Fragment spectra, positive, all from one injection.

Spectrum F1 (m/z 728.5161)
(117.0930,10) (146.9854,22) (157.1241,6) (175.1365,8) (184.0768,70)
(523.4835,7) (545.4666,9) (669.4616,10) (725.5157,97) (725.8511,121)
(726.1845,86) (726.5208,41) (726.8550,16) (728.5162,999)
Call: Ion formula probably C40H75NO8P+. This scan alone may not settle the call. RT 9.1 min.

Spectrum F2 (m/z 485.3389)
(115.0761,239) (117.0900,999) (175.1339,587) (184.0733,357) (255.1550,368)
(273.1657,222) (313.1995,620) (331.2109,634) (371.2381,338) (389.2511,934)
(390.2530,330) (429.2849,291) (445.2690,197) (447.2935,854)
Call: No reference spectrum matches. No confident formula. By mass alone: 115.0761 C6H11O2+. RT 7.3 min.

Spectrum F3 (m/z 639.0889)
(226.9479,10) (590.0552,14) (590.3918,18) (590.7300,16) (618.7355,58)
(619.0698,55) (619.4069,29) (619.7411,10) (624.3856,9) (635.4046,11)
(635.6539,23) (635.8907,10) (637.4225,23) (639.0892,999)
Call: Reads as inorganic or metal-containing ion. This scan alone may not settle the call. RT 10.3 min.

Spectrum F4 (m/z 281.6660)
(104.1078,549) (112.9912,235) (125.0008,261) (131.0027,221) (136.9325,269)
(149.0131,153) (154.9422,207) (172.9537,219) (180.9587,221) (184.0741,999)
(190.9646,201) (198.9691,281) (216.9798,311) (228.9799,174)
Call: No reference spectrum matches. No confident formula. RT 7.1 min.

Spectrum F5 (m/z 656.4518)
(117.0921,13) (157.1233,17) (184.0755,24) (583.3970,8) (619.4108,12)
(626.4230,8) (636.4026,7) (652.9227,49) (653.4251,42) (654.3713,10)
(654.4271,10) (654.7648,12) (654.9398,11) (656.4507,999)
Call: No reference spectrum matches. No confident formula. By mass alone: 157.1233 C9H17O2+, 117.0921 C6H13O2+. RT 8.2 min.

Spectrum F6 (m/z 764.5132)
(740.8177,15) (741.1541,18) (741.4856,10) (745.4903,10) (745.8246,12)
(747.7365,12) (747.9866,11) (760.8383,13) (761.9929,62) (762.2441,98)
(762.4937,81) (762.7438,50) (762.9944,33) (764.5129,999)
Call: Ion formula probably C41H76NNaO8P+. This scan alone may not settle the call. RT 10.9 min.

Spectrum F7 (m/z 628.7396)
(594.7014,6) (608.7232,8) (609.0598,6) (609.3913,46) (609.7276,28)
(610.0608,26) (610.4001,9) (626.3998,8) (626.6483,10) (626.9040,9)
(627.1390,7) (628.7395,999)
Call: Reads as inorganic or metal-containing ion. This scan alone may not settle the call. RT 10.6 min.

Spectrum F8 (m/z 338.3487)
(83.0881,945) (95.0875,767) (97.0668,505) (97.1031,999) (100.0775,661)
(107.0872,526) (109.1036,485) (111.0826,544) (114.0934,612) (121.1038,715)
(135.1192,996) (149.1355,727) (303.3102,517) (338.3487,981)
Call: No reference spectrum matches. No confident formula. Losses from the precursor: H2O + NH3 to 303.3102. RT 9.1 min.

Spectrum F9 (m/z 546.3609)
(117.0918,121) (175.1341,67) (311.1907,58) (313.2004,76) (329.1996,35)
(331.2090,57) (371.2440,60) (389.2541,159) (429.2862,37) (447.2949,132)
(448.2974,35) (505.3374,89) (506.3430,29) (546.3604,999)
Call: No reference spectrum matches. No confident formula. By mass alone: 117.0918 C6H13O2+. RT 7.9 min.

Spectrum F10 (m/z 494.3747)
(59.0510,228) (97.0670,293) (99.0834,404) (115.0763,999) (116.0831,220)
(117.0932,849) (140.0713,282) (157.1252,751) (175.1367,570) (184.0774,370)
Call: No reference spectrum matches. No confident formula. By mass alone: 140.0713 C7H10NO2+, 115.0763 C6H11O2+. RT 8.5 min.

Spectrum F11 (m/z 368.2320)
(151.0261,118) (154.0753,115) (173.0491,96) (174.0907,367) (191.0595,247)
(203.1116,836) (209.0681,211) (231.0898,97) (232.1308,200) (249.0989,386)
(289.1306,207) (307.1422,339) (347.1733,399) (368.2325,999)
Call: Probably not a sample metabolite as such: calcium adduct ion, CaC15H38NO6+. RT 7.2 min.

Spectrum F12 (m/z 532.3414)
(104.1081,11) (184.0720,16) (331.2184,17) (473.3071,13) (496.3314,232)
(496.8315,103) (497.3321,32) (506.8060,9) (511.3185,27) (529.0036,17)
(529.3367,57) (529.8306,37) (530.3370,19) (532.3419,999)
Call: Ion formula probably C25H52NNaO7P+. This scan alone may not settle the call. RT 7.3 min.

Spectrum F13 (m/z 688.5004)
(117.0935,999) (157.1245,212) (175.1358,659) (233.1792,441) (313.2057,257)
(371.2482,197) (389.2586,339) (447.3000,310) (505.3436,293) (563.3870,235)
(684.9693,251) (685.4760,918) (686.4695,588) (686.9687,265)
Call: Ion formula probably C37H70NO10+. This ion alone may not settle the call. RT 8.9 min.

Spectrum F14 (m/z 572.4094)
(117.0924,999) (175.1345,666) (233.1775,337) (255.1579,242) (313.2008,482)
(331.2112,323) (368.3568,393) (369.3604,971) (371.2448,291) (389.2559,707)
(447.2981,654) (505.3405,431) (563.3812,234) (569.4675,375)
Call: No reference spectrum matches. No confident formula. RT 8.0 min.

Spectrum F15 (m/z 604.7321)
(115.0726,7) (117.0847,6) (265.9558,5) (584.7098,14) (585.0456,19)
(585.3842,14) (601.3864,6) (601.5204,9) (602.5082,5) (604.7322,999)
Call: Reads as inorganic or metal-containing ion. This scan alone may not settle the call. RT 10.1 min.

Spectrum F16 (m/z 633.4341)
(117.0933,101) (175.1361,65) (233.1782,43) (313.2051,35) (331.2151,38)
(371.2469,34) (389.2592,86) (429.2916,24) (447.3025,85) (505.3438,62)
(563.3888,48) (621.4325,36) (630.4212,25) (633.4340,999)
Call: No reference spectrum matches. No confident formula. RT 8.5 min.

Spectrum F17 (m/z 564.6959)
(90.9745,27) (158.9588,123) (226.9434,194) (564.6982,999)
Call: Reads as inorganic or metal-containing ion. RT 10.7 min.

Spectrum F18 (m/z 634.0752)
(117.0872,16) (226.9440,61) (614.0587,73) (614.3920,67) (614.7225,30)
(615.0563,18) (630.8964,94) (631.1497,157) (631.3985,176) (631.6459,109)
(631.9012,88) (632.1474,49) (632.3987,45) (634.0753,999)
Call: Reads as inorganic or metal-containing ion. This scan alone may not settle the call. RT 10.0 min.

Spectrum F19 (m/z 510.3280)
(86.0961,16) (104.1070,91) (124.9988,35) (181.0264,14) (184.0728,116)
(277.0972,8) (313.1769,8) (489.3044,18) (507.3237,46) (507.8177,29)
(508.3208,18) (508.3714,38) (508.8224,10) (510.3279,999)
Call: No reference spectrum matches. No confident formula. By mass alone: 104.1070 C5H14NO+, 86.0961 C5H12N+. Commonly read as 104.1070 (choline), though other structures fit. RT 7.3 min.

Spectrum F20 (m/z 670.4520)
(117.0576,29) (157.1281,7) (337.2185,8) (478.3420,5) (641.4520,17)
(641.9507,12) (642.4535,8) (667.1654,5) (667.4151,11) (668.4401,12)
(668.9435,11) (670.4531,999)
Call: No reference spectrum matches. Formula candidates: C36H64NO10+ 0.18. RT 8.3 min.

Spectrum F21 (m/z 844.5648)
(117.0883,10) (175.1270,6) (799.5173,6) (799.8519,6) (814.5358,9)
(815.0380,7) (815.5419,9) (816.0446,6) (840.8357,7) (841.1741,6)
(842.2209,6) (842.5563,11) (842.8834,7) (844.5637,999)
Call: Ion formula probably C45H83NO11P+. This scan alone may not settle the call. RT 9.9 min.

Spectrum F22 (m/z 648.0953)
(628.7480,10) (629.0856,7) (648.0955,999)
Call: Reads as inorganic or metal-containing ion. This scan alone may not settle the call. RT 10.9 min.

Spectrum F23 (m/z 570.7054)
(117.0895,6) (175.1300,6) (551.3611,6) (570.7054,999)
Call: Reads as inorganic or metal-containing ion. This scan alone may not settle the call. RT 9.9 min.

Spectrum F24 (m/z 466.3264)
(84.0825,44) (86.0961,79)[C5H12N+] (89.0636,43) (155.0109,99)[C3H8O5P+] (163.0145,61)[C5H8O4P+]
(184.0745,116) (294.3147,999)[C20H40N+] (295.3195,234) (312.3248,208)[C20H42NO+] (313.3282,94)
(392.2868,79) (448.3146,44) (463.2982,161) (464.3041,84)
Call: Likely the lipid LPE O-18:1 (C23H48NO6P, [M+H]+). This scan alone may not settle the call. RT 7.3 min.

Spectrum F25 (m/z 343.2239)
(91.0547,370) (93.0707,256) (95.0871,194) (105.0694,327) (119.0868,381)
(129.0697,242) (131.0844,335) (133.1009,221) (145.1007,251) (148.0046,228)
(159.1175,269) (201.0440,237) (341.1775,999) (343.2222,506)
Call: Composition C20H32NaO3+; not identified further. RT 6.7 min.

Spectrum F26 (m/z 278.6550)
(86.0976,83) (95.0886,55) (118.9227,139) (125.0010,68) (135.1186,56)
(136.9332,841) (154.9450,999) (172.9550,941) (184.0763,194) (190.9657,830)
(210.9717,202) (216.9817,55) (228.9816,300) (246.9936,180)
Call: Reads as inorganic or metal-containing ion. RT 7.0 min.

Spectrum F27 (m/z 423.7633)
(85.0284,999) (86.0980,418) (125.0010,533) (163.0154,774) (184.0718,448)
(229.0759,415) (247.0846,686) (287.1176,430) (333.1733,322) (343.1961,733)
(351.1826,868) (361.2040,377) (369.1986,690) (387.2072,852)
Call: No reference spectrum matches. No confident formula. By mass alone: 85.0284 C4H5O2+. RT 7.4 min.

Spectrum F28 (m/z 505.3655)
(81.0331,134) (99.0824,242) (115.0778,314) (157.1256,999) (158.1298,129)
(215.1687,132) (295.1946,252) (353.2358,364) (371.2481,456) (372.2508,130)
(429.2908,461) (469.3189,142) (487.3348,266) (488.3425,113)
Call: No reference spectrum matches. No confident formula. Losses from the precursor: NH3 to 488.3425. RT 8.5 min.

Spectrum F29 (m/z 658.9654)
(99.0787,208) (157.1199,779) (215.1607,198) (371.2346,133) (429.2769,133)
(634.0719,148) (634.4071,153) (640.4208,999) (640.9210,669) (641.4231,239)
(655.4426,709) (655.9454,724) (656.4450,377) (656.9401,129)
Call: Reads as inorganic or metal-containing ion. This scan alone may not settle the call. RT 9.5 min.

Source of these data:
Source: Mus musculus
Mass spectrometer: impact
Preparation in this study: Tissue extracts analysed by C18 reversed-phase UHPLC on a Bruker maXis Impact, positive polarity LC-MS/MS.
Treatment: Candida colonization
Material: vagina
Method: C18 RP-UHPLC positive maXis Impact
Tags: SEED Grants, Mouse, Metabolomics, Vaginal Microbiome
